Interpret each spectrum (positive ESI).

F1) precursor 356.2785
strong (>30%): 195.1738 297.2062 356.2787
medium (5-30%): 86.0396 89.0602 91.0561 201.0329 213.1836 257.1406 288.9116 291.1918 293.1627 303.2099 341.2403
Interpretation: Ion formula probably C20H38NO4+. Estimated probability 0.61. It comes off at 5.2 min.
Peak assignments: 195.1738 = C13H23O+ | 213.1836 = C13H25O2+ | 297.2062 = C17H29O4+ (C3H9N lost) | 356.2787 = C20H38NO4+ precursor

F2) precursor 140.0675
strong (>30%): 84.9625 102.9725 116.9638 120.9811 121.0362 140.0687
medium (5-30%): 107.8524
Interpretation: Ion formula probably C5H11NNaO2+. This ion alone may not settle the call. Much of the strong signal is not assigned to this ion. It comes off at 5.2 min.

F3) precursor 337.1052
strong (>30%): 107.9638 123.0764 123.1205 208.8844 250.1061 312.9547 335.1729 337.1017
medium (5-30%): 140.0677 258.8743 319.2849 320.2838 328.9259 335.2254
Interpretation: Ion formula probably C18H18NaO5+. This ion alone may not settle the call. Much of the strong signal is not assigned to this ion. It comes off at 5.2 min.

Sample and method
Source: Homo sapiens
Mass spectrometer: maXis
Method: C18 positive ESI, maXis Q-TOF
Material: skin swab, Armpit
Time: week 9
Treatment: personal products resumed
Clinical group: healthy
Title: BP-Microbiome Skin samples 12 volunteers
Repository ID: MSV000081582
